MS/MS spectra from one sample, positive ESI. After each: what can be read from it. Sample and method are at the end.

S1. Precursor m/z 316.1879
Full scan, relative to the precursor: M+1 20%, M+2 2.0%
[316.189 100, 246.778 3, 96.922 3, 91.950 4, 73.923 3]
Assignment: Ion formula probably C17H27NNaO3+. This scan alone may not settle the call. Retention time: 36.5 min. Energy setting: 27.5.

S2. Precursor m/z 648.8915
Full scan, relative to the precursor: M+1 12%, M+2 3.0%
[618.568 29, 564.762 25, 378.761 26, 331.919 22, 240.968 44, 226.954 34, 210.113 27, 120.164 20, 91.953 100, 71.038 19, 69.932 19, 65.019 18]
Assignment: Reads as inorganic or metal-containing ion. Retention time: 36.7 min. Energy setting: 27.5.

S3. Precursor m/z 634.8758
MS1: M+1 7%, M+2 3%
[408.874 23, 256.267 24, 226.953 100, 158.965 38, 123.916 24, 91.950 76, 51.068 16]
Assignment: Reads as salt cluster ion (C9H5O14F6Na8+). Retention time: 36.7 min. Energy setting: 27.5.

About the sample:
Source: Mus musculus
Instrument: Thermo Q Exactive Orbitrap
Sample: treatment: vehicle; material: blood plasma; medium: linoleic acid-enriched diet; diet: LA; sample source: Plasma; chromatography: Reversed phase; Thermo Acclaim C30 (150 x 2.1mm,3um)
Title: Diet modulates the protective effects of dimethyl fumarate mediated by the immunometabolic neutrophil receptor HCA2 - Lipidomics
